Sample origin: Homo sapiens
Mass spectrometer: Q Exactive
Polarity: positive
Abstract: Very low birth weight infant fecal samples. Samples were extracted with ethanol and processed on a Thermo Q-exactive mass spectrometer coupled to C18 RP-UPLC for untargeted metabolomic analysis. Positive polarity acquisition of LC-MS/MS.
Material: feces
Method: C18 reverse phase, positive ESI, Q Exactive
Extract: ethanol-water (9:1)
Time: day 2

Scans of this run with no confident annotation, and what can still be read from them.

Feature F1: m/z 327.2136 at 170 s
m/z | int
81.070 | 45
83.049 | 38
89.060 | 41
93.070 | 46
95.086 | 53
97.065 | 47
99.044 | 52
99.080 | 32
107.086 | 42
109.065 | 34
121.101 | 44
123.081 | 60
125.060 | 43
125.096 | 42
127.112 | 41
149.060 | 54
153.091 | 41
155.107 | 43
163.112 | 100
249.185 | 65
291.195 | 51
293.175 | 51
Low-mass fragments fit 121.101 C9H13+, 109.065 C7H9O+, 107.086 C8H11+, 95.086 C7H11+, 93.070 C7H9+, 89.060 C4H9O2+, 83.049 C5H7O+, 81.070 C6H9+.

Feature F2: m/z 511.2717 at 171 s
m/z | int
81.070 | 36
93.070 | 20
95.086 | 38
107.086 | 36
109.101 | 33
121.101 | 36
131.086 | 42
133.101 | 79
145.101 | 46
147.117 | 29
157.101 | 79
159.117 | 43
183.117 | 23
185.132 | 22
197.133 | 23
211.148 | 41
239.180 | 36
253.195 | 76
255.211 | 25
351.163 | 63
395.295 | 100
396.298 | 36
Ion C27H43O7S+, likely [M+H]+ of C27H42O7S; structure open. Class: Steroids and steroid derivatives. (p = 0.75).
Peak assignments: 81.070 C6H9+ | 93.070 C7H9+ | 95.086 C7H11+ | 107.086 C8H11+ | 109.101 C8H13+ | 121.101 C9H13+ | 131.086 C10H11+ | 133.101 C10H13+ | 145.101 C11H13+ | 147.117 C11H15+ | 157.101 C12H13+ | 159.117 C12H15+ | 183.117 C14H15+ | 185.132 C14H17+ | 197.133 C15H17+ | 211.148 C16H19+ | 239.180 C18H23+ | 253.195 C19H25+ | 255.211 C19H27+ | 351.163 C19H27O4S+

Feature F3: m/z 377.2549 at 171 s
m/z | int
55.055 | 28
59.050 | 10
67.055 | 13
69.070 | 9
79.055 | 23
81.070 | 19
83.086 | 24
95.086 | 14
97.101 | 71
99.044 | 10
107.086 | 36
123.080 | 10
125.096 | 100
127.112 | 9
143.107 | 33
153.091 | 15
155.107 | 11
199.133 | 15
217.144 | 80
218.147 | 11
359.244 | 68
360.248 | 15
Ion formula probably C19H37O7+.
Peak assignments: 55.055 C4H7+ | 59.050 C3H7O+ | 67.055 C5H7+ | 69.070 C5H9+ | 79.055 C6H7+ | 81.070 C6H9+ | 83.086 C6H11+ | 95.086 C7H11+ | 97.101 C7H13+ | 99.044 C5H7O2+ | 107.086 C8H11+ | 123.080 C8H11O+ | 125.096 C8H13O+ | 127.112 C8H15O+ | 143.107 C8H15O2+ | 153.091 C9H13O2+ | 155.107 C9H15O2+ | 199.133 C11H19O3+ | 217.144 C11H21O4+ | 359.244 C19H35O6+

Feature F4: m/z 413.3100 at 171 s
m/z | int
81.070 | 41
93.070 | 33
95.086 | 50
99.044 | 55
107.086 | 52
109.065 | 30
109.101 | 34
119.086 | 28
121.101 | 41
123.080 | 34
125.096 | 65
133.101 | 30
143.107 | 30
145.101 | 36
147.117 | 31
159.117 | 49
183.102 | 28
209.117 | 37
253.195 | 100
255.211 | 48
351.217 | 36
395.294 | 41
Low-mass fragments fit 159.117 C12H15+, 147.117 C11H15+, 145.101 C11H13+, 133.101 C10H13+, 121.101 C9H13+, 119.086 C9H11+, 109.101 C8H13+, 107.086 C8H11+, 95.086 C7H11+, 93.070 C7H9+, 81.070 C6H9+.

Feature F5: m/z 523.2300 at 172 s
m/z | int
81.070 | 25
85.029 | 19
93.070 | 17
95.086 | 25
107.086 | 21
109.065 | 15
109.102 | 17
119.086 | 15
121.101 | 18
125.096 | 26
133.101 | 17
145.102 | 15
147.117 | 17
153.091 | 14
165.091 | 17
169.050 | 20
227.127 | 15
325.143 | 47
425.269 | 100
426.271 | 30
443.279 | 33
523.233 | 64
Low-mass fragments fit 147.117 C11H15+, 145.102 C11H13+, 133.101 C10H13+, 121.101 C9H13+, 119.086 C9H11+, 109.102 C8H13+, 109.065 C7H9O+, 107.086 C8H11+, 95.086 C7H11+, 93.070 C7H9+, 85.029 C4H5O2+, 81.070 C6H9+.

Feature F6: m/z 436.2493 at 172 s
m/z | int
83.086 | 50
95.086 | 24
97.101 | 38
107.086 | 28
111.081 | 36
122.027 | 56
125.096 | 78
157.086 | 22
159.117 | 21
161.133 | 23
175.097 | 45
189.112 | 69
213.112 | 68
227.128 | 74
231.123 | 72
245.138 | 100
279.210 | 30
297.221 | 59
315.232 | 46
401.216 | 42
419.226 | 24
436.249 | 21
Ion formula probably C24H38NO4S+. This scan alone may not settle the call. (p = 0.71).
Peak assignments: 83.086 C6H11+ | 95.086 C7H11+ | 97.101 C7H13+ | 107.086 C8H11+ | 111.081 C7H11O+ | 122.027 C3H8NO2S+ | 125.096 C8H13O+ | 157.086 C8H13O3+ | 159.117 C12H15+ | 161.133 C12H17+ | 175.097 C8H15O4+ | 189.112 C9H17O4+ | 213.112 C11H17O4+ | 227.128 C12H19O4+ | 279.210 C21H27+ | 297.221 C21H29O+ | 315.232 C21H31O2+ | 401.216 C24H33O3S+ | 419.226 C24H35O4S+ | 436.249 C24H38NO4S+ precursor
Candidates for C24H37NO4S [M+H]+, with the chance of each: CC(=O)C1C(SCC(N)C(=O)O)CC2C3CC=C4CC(O)CCC4(C)C3CCC21C 34% | something else 66%

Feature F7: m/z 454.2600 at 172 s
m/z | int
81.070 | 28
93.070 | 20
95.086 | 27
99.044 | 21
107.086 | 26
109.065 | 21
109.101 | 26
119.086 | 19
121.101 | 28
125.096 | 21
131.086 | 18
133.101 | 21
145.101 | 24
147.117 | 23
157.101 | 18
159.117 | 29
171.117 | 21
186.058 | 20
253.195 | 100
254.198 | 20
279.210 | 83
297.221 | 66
Ion formula probably C24H40NO5S+. This scan alone may not settle the call. (p = 0.62).
Peak assignments: 81.070 C6H9+ | 93.070 C7H9+ | 95.086 C7H11+ | 99.044 C5H7O2+ | 107.086 C8H11+ | 109.065 C7H9O+ | 109.101 C8H13+ | 119.086 C9H11+ | 121.101 C9H13+ | 125.096 C8H13O+ | 131.086 C10H11+ | 133.101 C10H13+ | 145.101 C11H13+ | 147.117 C11H15+ | 157.101 C12H13+ | 159.117 C12H15+ | 171.117 C13H15+ | 186.058 C8H12NO2S+ | 253.195 C19H25+ | 279.210 C21H27+ | 297.221 C21H29O+

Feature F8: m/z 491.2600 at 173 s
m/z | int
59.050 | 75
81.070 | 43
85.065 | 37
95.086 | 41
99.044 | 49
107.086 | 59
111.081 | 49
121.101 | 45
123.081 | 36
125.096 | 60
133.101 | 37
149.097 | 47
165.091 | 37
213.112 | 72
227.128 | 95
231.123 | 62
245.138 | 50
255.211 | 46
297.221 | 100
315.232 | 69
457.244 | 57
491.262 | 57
Ion formula probably C25H40NaO8+. This scan alone may not settle the call. (p = 0.72).
Peak assignments: 59.050 C3H7O+ | 81.070 C6H9+ | 85.065 C5H9O+ | 95.086 C7H11+ | 99.044 C5H7O2+ | 107.086 C8H11+ | 111.081 C7H11O+ | 121.101 C9H13+ | 123.081 C8H11O+ | 125.096 C8H13O+ | 133.101 C10H13+ | 149.097 C10H13O+ | 165.091 C10H13O2+ | 213.112 C11H17O4+ | 227.128 C12H19O4+ | 231.123 C11H19O5+ | 245.138 C12H21O5+ | 255.211 C19H27+ | 297.221 C21H29O+ | 315.232 C21H31O2+ | 491.262 C25H40NaO8+ precursor

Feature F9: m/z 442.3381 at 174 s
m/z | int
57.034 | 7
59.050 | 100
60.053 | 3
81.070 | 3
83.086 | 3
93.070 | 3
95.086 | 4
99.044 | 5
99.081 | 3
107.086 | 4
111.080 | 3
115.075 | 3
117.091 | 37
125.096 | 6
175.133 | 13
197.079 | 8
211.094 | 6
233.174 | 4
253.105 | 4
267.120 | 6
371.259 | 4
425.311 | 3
[M+NH4]+ of C21H44O8; best candidate, uncertain: PPG (7), CC(O)COC(C)COC(C)COC(C)COC(C)COC(C)COC(C)CO. Class: Organooxygen compounds. (p = 0.70).
Peak assignments: 57.034 C3H5O+ | 59.050 C3H7O+ | 99.044 C5H7O2+ | 107.086 C8H11+ | 117.091 C6H13O2+ | 125.096 C8H13O+ | 175.133 C9H19O3+
Candidates for C21H44O8 [M+NH4]+, with the chance of each: PPG (7), CC(O)COC(C)COC(C)COC(C)COC(C)COC(C)COC(C)CO 70% | CC(O)COCC(C)OCC(C)OCC(C)OCC(C)OCC(C)OCC(C)O 5% | something else 25%

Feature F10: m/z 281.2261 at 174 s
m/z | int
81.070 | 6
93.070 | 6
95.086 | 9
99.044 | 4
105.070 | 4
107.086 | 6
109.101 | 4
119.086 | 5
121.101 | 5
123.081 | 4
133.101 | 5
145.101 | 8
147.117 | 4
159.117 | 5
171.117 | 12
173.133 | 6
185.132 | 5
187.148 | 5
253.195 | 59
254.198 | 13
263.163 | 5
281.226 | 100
Ion formula probably C21H29+. (p = 0.74).
Peak assignments: 81.070 C6H9+ | 93.070 C7H9+ | 95.086 C7H11+ | 105.070 C8H9+ | 107.086 C8H11+ | 109.101 C8H13+ | 119.086 C9H11+ | 121.101 C9H13+ | 133.101 C10H13+ | 145.101 C11H13+ | 147.117 C11H15+ | 159.117 C12H15+ | 171.117 C13H15+ | 173.133 C13H17+ | 185.132 C14H17+ | 187.148 C14H19+ | 253.195 C19H25+ | 281.226 C21H29+ precursor

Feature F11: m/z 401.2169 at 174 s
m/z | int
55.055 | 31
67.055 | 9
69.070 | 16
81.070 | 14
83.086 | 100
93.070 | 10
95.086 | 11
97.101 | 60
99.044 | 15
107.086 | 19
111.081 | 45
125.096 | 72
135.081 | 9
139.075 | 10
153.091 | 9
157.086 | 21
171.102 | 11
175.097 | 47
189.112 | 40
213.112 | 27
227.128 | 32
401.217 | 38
Ion formula probably C20H33O8+. (p = 0.70).
Peak assignments: 55.055 C4H7+ | 67.055 C5H7+ | 69.070 C5H9+ | 81.070 C6H9+ | 83.086 C6H11+ | 93.070 C7H9+ | 95.086 C7H11+ | 97.101 C7H13+ | 99.044 C5H7O2+ | 107.086 C8H11+ | 111.081 C7H11O+ | 125.096 C8H13O+ | 135.081 C9H11O+ | 139.075 C8H11O2+ | 153.091 C9H13O2+ | 157.086 C8H13O3+ | 171.102 C9H15O3+ | 175.097 C8H15O4+ | 189.112 C9H17O4+ | 213.112 C11H17O4+ | 227.128 C12H19O4+ | 401.217 C20H33O8+ precursor

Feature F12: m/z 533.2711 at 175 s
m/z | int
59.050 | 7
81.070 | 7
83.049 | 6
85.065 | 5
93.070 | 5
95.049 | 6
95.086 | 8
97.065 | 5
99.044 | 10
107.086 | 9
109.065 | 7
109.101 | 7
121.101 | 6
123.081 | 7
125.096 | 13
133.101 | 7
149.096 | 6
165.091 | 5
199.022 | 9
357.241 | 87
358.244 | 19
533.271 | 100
Ion formula probably C27H42NaO9+. (p = 0.59).
Peak assignments: 59.050 C3H7O+ | 81.070 C6H9+ | 83.049 C5H7O+ | 85.065 C5H9O+ | 93.070 C7H9+ | 95.049 C6H7O+ | 95.086 C7H11+ | 97.065 C6H9O+ | 99.044 C5H7O2+ | 107.086 C8H11+ | 109.065 C7H9O+ | 109.101 C8H13+ | 121.101 C9H13+ | 123.081 C8H11O+ | 125.096 C8H13O+ | 133.101 C10H13+ | 149.096 C10H13O+ | 165.091 C10H13O2+ | 199.022 C6H8NaO6+ | 357.241 C21H34NaO3+ | 533.271 C27H42NaO9+ precursor

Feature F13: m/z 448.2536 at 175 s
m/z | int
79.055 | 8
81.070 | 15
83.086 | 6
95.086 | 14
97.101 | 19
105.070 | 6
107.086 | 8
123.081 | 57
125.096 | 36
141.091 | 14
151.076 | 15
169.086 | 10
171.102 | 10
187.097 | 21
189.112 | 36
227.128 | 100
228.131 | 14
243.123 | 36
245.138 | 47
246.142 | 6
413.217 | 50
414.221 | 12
Ion formula probably C21H38NO9+.
Peak assignments: 79.055 C6H7+ | 81.070 C6H9+ | 83.086 C6H11+ | 95.086 C7H11+ | 97.101 C7H13+ | 105.070 C8H9+ | 107.086 C8H11+ | 123.081 C8H11O+ | 125.096 C8H13O+ | 141.091 C8H13O2+ | 151.076 C9H11O2+ | 169.086 C9H13O3+ | 171.102 C9H15O3+ | 187.097 C9H15O4+ | 189.112 C9H17O4+ | 227.128 C12H19O4+ | 243.123 C12H19O5+ | 245.138 C12H21O5+ | 413.217 C21H33O8+

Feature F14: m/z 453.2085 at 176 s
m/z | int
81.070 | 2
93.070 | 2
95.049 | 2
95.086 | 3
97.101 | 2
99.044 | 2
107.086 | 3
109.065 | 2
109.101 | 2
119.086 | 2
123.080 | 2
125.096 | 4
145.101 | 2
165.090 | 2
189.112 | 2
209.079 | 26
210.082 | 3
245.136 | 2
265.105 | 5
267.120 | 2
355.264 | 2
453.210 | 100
Ion C21H34NaO9+, likely [M+Na]+ of C21H34O9; structure open. (p = 0.86).
Peak assignments: 81.070 C6H9+ | 93.070 C7H9+ | 95.049 C6H7O+ | 95.086 C7H11+ | 97.101 C7H13+ | 99.044 C5H7O2+ | 107.086 C8H11+ | 109.065 C7H9O+ | 109.101 C8H13+ | 119.086 C9H11+ | 123.080 C8H11O+ | 125.096 C8H13O+ | 145.101 C11H13+ | 165.090 C10H13O2+ | 189.112 C9H17O4+ | 209.079 C9H14NaO4+ | 245.136 C10H22NaO5+ | 265.105 C12H18NaO5+ | 267.120 C12H20NaO5+ | 453.210 C21H34NaO9+ precursor

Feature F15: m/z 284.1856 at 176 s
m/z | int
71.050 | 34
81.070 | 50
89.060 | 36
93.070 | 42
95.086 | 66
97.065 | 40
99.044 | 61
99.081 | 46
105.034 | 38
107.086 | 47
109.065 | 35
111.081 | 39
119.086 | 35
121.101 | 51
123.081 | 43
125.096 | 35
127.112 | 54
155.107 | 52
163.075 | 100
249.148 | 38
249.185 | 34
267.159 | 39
Ion C15H26NO4+, likely [M+NH4]+ of C15H22O4; structure open. (p = 0.89).
Peak assignments: 71.050 C4H7O+ | 81.070 C6H9+ | 93.070 C7H9+ | 95.086 C7H11+ | 97.065 C6H9O+ | 99.044 C5H7O2+ | 99.081 C6H11O+ | 105.034 C7H5O+ | 107.086 C8H11+ | 109.065 C7H9O+ | 111.081 C7H11O+ | 119.086 C9H11+ | 121.101 C9H13+ | 123.081 C8H11O+ | 125.096 C8H13O+ | 127.112 C8H15O+ | 155.107 C9H15O2+ | 249.148 C15H21O3+ | 267.159 C15H23O4+

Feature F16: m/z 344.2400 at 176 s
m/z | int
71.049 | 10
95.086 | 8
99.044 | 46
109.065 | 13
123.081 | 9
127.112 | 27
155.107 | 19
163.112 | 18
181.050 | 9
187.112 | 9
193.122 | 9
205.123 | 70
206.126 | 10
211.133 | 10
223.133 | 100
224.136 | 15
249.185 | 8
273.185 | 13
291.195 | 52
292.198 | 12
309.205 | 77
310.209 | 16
Low-mass fragments fit 95.086 C7H11+, 71.049 C4H7O+.

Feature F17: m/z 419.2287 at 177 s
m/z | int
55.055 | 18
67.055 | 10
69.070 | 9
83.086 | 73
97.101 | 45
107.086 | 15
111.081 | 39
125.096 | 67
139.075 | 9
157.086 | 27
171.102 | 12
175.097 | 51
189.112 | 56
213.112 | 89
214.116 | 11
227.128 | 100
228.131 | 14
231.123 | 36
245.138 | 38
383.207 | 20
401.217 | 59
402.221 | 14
Ion formula probably C20H35O9+.
Peak assignments: 55.055 C4H7+ | 67.055 C5H7+ | 69.070 C5H9+ | 83.086 C6H11+ | 97.101 C7H13+ | 107.086 C8H11+ | 111.081 C7H11O+ | 125.096 C8H13O+ | 139.075 C8H11O2+ | 157.086 C8H13O3+ | 171.102 C9H15O3+ | 175.097 C8H15O4+ | 189.112 C9H17O4+ | 213.112 C11H17O4+ | 227.128 C12H19O4+ | 231.123 C11H19O5+ | 245.138 C12H21O5+ | 383.207 C20H31O7+ | 401.217 C20H33O8+

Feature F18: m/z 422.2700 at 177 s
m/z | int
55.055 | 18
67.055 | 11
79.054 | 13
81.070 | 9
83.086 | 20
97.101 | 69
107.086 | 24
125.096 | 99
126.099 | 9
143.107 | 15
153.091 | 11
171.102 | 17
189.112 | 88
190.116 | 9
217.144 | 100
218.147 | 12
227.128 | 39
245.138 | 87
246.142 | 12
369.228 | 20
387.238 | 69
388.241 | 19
Low-mass fragments fit 143.107 C8H15O2+, 107.086 C8H11+, 97.101 C7H13+, 83.086 C6H11+, 81.070 C6H9+, 79.054 C6H7+, 67.055 C5H7+, 55.055 C4H7+.

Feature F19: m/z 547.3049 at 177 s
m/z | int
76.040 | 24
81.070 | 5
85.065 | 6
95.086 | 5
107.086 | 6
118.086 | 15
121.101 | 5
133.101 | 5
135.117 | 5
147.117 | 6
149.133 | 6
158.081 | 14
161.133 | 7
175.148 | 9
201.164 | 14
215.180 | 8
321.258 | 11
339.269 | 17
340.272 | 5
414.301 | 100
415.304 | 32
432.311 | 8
The ion is C26H47N2O8S+.

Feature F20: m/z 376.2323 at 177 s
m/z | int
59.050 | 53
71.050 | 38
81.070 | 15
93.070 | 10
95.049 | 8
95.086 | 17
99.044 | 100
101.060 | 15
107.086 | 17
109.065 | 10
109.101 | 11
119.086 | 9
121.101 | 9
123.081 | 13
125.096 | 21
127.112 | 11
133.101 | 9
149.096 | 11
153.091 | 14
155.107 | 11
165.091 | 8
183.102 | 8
Ion C18H34NO7+, likely [M+NH4]+ of C18H30O7; structure open. This scan alone may not settle the call. (p = 0.79).
Peak assignments: 59.050 C3H7O+ | 71.050 C4H7O+ | 81.070 C6H9+ | 93.070 C7H9+ | 95.049 C6H7O+ | 95.086 C7H11+ | 99.044 C5H7O2+ | 101.060 C5H9O2+ | 107.086 C8H11+ | 109.065 C7H9O+ | 109.101 C8H13+ | 119.086 C9H11+ | 121.101 C9H13+ | 123.081 C8H11O+ | 125.096 C8H13O+ | 127.112 C8H15O+ | 133.101 C10H13+ | 149.096 C10H13O+ | 153.091 C9H13O2+ | 155.107 C9H15O2+ | 165.091 C10H13O2+ | 183.102 C10H15O3+

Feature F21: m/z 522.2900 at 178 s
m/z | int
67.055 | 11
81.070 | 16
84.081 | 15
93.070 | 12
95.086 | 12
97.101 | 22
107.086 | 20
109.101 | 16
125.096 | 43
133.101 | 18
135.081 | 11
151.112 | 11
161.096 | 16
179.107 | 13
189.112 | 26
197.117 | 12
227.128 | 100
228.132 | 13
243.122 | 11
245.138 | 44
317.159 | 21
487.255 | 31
Ion formula probably C24H44NO11+.
Peak assignments: 67.055 C5H7+ | 81.070 C6H9+ | 93.070 C7H9+ | 95.086 C7H11+ | 97.101 C7H13+ | 107.086 C8H11+ | 109.101 C8H13+ | 125.096 C8H13O+ | 133.101 C10H13+ | 135.081 C9H11O+ | 151.112 C10H15O+ | 161.096 C11H13O+ | 179.107 C11H15O2+ | 189.112 C9H17O4+ | 197.117 C11H17O3+ | 227.128 C12H19O4+ | 243.122 C12H19O5+ | 245.138 C12H21O5+ | 317.159 C15H25O7+ | 487.255 C24H39O10+

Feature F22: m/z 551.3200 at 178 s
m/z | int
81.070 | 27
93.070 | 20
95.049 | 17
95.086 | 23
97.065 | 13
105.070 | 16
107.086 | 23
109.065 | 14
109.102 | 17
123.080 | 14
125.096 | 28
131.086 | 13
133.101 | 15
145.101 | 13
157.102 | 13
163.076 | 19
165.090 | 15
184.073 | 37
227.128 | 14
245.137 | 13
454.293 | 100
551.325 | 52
Tentative formulas, best first: C30H47O9+ (100% of fragment height). Low-mass fragments fit 157.102 C12H13+, 145.101 C11H13+, 133.101 C10H13+, 131.086 C10H11+, 109.102 C8H13+, 107.086 C8H11+, 105.070 C8H9+, 95.086 C7H11+, 95.049 C6H7O+, 93.070 C7H9+, 81.070 C6H9+.
